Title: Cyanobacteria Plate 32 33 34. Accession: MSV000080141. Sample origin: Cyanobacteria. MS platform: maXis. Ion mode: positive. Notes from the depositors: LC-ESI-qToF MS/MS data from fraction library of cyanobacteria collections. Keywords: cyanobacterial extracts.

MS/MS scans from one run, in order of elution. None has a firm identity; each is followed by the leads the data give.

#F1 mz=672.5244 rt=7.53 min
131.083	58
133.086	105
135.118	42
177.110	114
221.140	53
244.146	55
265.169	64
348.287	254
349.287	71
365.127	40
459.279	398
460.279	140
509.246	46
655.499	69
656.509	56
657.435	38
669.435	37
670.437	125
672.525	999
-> Best ion formula, uncertain: C34H74NO11+.
Chance of each structure for C34H70O11 [M+NH4]+: CCCCCCCCCCCCCCOCCOCCOCCOCCOCCOCCOCCOCCOCCOCCO, p=17% | something else, p=83%
Peaks: m/z 133.086 C6H13O3+ | m/z 221.140 C13H19NO2+• | m/z 244.146 C16H20O2+• | m/z 349.287 C26H37+ | m/z 459.279 C20H43O11+ | m/z 655.499 C34H71O11+ (loss of NH3) | m/z 672.525 C34H74NO11+ precursor

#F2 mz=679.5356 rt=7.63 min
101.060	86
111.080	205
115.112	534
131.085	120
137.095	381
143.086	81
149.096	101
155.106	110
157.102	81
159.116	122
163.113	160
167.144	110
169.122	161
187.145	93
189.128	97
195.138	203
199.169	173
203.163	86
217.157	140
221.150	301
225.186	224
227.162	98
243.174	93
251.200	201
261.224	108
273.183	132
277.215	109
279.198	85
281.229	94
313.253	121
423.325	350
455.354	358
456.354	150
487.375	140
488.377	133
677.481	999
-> Low-mass fragments fit 157.102 C12H13+, 149.096 C10H13O+, 143.086 C11H11+, 131.085 C10H11+, 101.060 C5H9O2+.

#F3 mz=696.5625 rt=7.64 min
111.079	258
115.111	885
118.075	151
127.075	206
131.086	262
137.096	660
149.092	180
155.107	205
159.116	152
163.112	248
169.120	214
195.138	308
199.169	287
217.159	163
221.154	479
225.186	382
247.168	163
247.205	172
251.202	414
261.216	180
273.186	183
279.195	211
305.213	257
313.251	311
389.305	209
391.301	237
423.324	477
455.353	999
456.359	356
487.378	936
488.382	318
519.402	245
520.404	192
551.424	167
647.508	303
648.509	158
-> Low-mass fragments fit 163.112 C11H15O+, 159.116 C12H15+, 131.086 C10H11+.

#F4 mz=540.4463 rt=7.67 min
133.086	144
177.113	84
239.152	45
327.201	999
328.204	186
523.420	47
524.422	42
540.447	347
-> Likely formula C28H58O8 ([M+NH4]+, ion C28H62NO8+).
Chance of each structure for C28H58O8 [M+NH4]+: CCCCCCCCCCCCCCOCCOCCOCCOCCOCCOCCOCCO, p=10% | CCCCCCCCCCCCC(C)OCCOCCOCCOCCOCCOCCOCCO (in silico), p=4% | something else, p=86%
Peaks: m/z 327.201 C14H31O8+ | m/z 523.420 C28H59O8+ (loss of NH3) | m/z 540.447 C28H62NO8+ precursor

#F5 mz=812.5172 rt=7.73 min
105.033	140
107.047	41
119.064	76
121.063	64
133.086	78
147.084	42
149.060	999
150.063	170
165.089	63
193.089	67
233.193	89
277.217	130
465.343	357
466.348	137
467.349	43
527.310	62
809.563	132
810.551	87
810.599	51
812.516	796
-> Tentatively CCCCCCCCc1ccc(OCCOCCOCCOCCOCCOCCOCCOCCOCCOCCOCCOC(=O)c2ccccc2)cc1 or a related isomer (C43H70O13, [M+NH4]+).
Chance of each structure for C43H70O13 [M+NH4]+: CCCCCCCCc1ccc(OCCOCCOCCOCCOCCOCCOCCOCCOCCOCCOCCOC(=O)c2ccccc2)cc1, p=41% | CC(C)(C)CC(C)(C)c1ccc(OCCOCCOCCOCCOCCOCCOCCOCCOCCOCCOCCOC(=O)c2ccccc2)cc1 (in silico), p=4% | something else, p=55%
Peaks: m/z 105.033 C7H5O+ | m/z 133.086 C6H13O3+ | m/z 149.060 C9H9O2+ | m/z 277.217 C18H29O2+ | m/z 465.343 C24H49O8+ | m/z 812.516 C43H74NO13+ precursor

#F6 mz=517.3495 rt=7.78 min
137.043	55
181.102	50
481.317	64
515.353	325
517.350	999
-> Composition C26H54KO7+; not identified further. This ion alone may not settle the call.

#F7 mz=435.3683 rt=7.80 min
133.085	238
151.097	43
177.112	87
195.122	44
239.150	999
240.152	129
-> Tentatively CCCCCCCCCCCCCCOCCOCCOCCOCCOCCO or a related isomer (C24H50O6, [M+H]+).
Chance of each structure for C24H50O6 [M+H]+: CCCCCCCCCCCCCCOCCOCCOCCOCCOCCO, p=52% | something else, p=48%
Peaks: m/z 151.097 C6H15O4+ | m/z 195.122 C8H19O5+ | m/z 239.150 C10H23O6+

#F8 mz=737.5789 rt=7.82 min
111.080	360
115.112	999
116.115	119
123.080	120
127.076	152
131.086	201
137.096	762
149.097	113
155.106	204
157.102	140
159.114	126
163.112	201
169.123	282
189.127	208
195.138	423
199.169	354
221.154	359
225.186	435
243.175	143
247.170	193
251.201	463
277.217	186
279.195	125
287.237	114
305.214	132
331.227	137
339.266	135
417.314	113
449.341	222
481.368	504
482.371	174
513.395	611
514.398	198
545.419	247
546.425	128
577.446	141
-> Low-mass fragments fit 169.123 C10H17O2+, 149.097 C10H13O+, 137.096 C9H13O+, 131.086 C10H11+, 127.076 C7H11O2+.

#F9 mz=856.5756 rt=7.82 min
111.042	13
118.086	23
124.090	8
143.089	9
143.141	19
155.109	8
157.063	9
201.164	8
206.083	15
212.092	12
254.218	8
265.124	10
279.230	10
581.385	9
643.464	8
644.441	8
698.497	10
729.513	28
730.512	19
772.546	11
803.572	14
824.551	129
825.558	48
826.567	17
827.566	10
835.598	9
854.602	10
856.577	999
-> Losses from the precursor: CH2O to 826.567, CH4O to 824.551. Low-mass fragments fit 118.086 C5H12NO2+.

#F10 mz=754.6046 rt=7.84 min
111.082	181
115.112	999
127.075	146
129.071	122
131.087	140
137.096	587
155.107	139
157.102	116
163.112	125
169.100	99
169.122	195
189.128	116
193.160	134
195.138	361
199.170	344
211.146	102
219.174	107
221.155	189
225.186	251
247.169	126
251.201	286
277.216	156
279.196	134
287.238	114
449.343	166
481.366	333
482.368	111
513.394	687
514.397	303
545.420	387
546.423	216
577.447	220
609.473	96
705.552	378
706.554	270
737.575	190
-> Losses from the precursor: NH3 to 737.575. Low-mass fragments fit 169.100 C13H13+, 163.112 C11H15O+, 157.102 C12H13+, 155.107 C9H15O2+, 129.071 C10H9+, 115.112 C7H15O+.

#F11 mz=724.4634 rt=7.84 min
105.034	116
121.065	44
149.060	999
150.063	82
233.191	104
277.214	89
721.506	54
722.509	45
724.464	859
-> Best ion formula, uncertain: C39H66NO11+. This ion alone may not settle the call.
Peaks: m/z 105.034 C7H5O+ | m/z 121.065 C8H9O+ | m/z 149.060 C9H9O2+ | m/z 724.464 C39H66NO11+ precursor

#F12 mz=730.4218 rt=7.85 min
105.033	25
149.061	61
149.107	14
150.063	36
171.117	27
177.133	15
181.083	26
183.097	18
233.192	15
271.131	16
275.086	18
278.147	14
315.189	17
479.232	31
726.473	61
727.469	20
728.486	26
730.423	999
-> Low-mass fragments fit 171.117 C13H15+, 149.107 C9H13N2+.

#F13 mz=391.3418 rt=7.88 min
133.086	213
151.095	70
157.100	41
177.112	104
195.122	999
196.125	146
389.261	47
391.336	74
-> Tentatively 2-[2-[2-(2-tetradecoxyethoxy)ethoxy]ethoxy]ethanol, CCCCCCCCCCCCCCOCCOCCOCCOCCO or a related isomer (C22H46O5, [M+H]+).
Chance of each structure for C22H46O5 [M+H]+: 2-[2-[2-(2-tetradecoxyethoxy)ethoxy]ethoxy]ethanol, CCCCCCCCCCCCCCOCCOCCOCCOCCO, p=59% | something else, p=41%
Peaks: m/z 195.122 C8H19O5+

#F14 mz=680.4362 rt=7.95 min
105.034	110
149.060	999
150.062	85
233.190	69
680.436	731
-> Tentatively CCCCCCCCc1ccc(OCCOCCOCCOCCOCCOCCOCCOCCOC(=O)c2ccccc2)cc1 (C37H58O10, [M+NH4]+).
Chance of each structure for C37H58O10 [M+NH4]+: CCCCCCCCc1ccc(OCCOCCOCCOCCOCCOCCOCCOCCOC(=O)c2ccccc2)cc1, p=67% | something else, p=33%
Peaks: m/z 105.034 C7H5O+ | m/z 149.060 C9H9O2+ | m/z 233.190 C16H25O+ | m/z 680.436 C37H62NO10+ precursor

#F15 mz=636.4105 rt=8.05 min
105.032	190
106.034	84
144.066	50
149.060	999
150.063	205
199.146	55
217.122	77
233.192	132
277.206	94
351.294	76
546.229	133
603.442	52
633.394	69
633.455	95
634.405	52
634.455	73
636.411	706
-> Likely formula C35H54O9 ([M+NH4]+, ion C35H58NO9+).
Chance of each structure for C35H54O9 [M+NH4]+: CC(C)(C)CC(C)(C)c1ccc(OCCOCCOCCOCCOCCOCCOCCOC(=O)c2ccccc2)cc1 (in silico), p=17% | CCCCCCCCc1ccc(OCCOCCOCCOCCOCCOCCOCCOC(=O)c2ccccc2)cc1, p=4% | something else, p=79%
Peaks: m/z 105.032 C7H5O+ | m/z 149.060 C9H9O2+ | m/z 217.122 C14H17O2+

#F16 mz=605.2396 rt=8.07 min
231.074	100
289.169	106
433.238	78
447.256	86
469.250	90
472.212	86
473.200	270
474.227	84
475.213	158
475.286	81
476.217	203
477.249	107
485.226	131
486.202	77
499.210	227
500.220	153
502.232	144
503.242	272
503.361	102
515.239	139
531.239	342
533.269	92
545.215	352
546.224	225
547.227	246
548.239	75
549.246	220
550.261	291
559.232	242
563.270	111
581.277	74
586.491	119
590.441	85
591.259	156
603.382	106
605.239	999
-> Best ion formula, uncertain: C35H33N4O6+. This scan alone may not settle the call.
